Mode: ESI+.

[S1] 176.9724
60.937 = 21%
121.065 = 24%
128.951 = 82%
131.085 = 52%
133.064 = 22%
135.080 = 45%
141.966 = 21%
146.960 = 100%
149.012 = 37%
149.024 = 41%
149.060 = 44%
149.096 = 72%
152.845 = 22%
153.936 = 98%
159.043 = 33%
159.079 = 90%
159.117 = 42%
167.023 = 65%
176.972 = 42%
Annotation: Not annotated. RT 883 s.

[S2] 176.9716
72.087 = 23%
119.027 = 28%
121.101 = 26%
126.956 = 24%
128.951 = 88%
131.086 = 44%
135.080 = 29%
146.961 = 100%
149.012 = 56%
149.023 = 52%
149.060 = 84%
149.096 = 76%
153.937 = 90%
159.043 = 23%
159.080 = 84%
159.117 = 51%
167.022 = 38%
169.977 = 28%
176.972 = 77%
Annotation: Mass differences fit CH2O to 146.961. RT 881 s.

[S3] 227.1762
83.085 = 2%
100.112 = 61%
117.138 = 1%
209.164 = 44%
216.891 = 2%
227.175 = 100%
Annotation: Mass differences fit H2O to 209.164. By mass alone: 100.112 C6H14N+. RT 892 s.

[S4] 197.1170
85.019 = 6%
88.887 = 5%
107.888 = 6%
110.914 = 7%
113.059 = 6% = C6H9O2+ (loss of C5H8O)
133.101 = 12% = C10H13+ (loss of CH2O2 + H2O)
135.116 = 14% = C10H15+ (loss of CH2O3)
137.059 = 13% = C8H9O2+ (loss of C3H8O)
137.096 = 18% = C9H13O+ (loss of C2H4O2)
151.039 = 10%
151.074 = 17% = C9H11O2+ (loss of C2H6O)
155.070 = 6% = C8H11O3+ (loss of C3H6)
161.096 = 17% = C11H13O+ (loss of 2 H2O)
171.913 = 6%
179.070 = 19%
179.106 = 64% = C11H15O2+ (loss of H2O)
197.115 = 100% = C11H17O3+ precursor
Annotation: [M+H]+ of C11H16O3; probably Loliolide, CC1(C)CC(O)CC2(C)OC(=O)C=C12 or a near isomer. Class: Benzofurans. Confidence 0.80. RT 897 s.
Candidates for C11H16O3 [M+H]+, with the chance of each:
  Loliolide, CC1(C)CC(O)CC2(C)OC(=O)C=C12 41%
  something else 59%

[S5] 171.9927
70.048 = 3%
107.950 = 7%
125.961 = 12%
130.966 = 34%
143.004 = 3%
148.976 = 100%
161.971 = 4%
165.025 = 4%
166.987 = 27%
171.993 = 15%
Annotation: Likely inorganic or metal-containing ion. Confidence 0.80. RT 889 s.

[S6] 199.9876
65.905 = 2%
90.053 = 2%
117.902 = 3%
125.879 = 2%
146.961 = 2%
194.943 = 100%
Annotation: Likely inorganic or metal-containing ion. A better scan would help confirm this. Confidence 0.78. RT 885 s.

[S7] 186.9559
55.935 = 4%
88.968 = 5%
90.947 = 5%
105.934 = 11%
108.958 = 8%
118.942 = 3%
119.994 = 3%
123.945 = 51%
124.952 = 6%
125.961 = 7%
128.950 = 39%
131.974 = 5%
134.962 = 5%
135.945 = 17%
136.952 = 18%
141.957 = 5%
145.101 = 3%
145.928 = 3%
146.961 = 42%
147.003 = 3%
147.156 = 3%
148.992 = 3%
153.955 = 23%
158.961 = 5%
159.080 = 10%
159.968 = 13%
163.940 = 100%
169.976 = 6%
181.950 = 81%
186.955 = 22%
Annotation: Likely inorganic or metal-containing ion. Confidence 0.80. RT 878 s.

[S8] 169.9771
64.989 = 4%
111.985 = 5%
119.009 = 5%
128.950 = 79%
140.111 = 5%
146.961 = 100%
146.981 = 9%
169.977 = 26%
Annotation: Likely inorganic or metal-containing ion. Confidence 0.80. RT 881 s.

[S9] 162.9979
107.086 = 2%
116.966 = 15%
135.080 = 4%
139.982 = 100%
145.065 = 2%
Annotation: Likely inorganic or metal-containing ion. Confidence 0.80. RT 889 s.

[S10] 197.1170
99.044 = 6% = C5H7O2+ (loss of C6H10O)
109.065 = 12% = C7H9O+ (loss of C4H8O2)
109.102 = 10% = C8H13+ (loss of C3H4O3)
133.101 = 10% = C10H13+ (loss of CH2O2 + H2O)
135.117 = 19% = C10H15+ (loss of CH2O3)
137.060 = 11% = C8H9O2+ (loss of C3H8O)
137.096 = 18% = C9H13O+ (loss of C2H4O2)
151.039 = 12%
151.076 = 14% = C9H11O2+ (loss of C2H6O)
151.111 = 10% = C10H15O+ (loss of CH2O2)
155.107 = 13%
161.096 = 14% = C11H13O+ (loss of 2 H2O)
179.070 = 19%
179.106 = 48% = C11H15O2+ (loss of H2O)
197.117 = 100% = C11H17O3+ precursor
Annotation: [M+H]+ of C11H16O3; probably Loliolide, CC1(C)CC(O)CC2(C)OC(=O)C=C12 or a near isomer. Confidence 0.82. RT 891 s.
Candidates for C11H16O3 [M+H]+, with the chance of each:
  Loliolide, CC1(C)CC(O)CC2(C)OC(=O)C=C12 42%
  something else 58%

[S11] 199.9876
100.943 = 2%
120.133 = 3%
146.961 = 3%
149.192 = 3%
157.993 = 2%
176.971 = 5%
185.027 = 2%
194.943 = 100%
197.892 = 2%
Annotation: Likely inorganic or metal-containing ion. Confidence 0.80. RT 887 s.

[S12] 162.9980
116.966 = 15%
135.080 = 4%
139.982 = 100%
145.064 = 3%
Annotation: Likely inorganic or metal-containing ion. Confidence 0.80. RT 887 s.

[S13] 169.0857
51.971 = 3%
66.082 = 3%
75.048 = 3%
78.938 = 3%
93.034 = 3%
95.085 = 3% = C7H11+ (loss of C2H2O3)
95.930 = 3%
109.064 = 23% = C7H9O+ (loss of C2H4O2)
111.044 = 8% = C6H7O2+ (loss of C3H6O)
122.068 = 3%
123.080 = 25% = C8H11O+ (loss of CH2O2)
127.075 = 25% = C7H11O2+ (loss of C2H2O)
133.065 = 4% = C9H9O+ (loss of 2 H2O)
141.055 = 11% = C7H9O3+ (loss of C2H4)
141.091 = 14% = C8H13O2+ (loss of CO)
151.038 = 4%
151.075 = 24% = C9H11O2+ (loss of H2O)
169.086 = 100% = C9H13O3+ precursor
Annotation: Ion C9H13O3+, likely [M+H]+ of C9H12O3; structure open. Confidence 0.83. RT 894 s.
Candidates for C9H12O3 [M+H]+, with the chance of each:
  3-methyl-2-(3-oxobutyl)-2H-furan-5-one, CC(=O)CCC1OC(=O)C=C1C 11%
  3,5-dimethyl-5-(2-oxopropyl)furan-2-one, CC(=O)CC1(C)C=C(C)C(=O)O1 4%
  8-oxaspiro[4.5]decane-7,9-dione, O=C1CC2(CCCC2)CC(=O)O1 3%
  something else 82%

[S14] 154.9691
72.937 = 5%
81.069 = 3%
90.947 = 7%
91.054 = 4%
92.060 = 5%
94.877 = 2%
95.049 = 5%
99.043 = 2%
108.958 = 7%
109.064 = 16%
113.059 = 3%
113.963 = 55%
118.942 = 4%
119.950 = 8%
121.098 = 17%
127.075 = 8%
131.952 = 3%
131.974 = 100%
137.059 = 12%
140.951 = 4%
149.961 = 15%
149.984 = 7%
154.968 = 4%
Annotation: Likely inorganic or metal-containing ion. Confidence 0.80. RT 884 s.

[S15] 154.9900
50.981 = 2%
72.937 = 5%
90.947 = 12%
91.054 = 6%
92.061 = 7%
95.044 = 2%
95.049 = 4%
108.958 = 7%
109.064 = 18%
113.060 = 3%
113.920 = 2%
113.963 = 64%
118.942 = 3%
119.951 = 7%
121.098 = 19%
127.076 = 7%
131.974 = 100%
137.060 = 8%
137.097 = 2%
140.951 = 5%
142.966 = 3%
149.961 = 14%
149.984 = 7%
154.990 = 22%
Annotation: Probably not a sample metabolite as such: iron adduct ion, FeC4H7N2O+. Confidence 0.95. RT 882 s.

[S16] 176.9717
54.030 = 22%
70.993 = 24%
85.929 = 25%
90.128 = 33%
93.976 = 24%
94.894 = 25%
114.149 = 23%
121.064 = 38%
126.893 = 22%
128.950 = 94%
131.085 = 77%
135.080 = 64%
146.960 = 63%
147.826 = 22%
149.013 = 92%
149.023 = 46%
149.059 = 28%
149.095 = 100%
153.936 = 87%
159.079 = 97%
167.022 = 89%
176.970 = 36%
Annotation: Mass differences fit CH2O to 146.960. RT 896 s.

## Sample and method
Instrument: LTQ Orbitrap Elite
Material: sea spray aerosol on filter
Run type: standard
Data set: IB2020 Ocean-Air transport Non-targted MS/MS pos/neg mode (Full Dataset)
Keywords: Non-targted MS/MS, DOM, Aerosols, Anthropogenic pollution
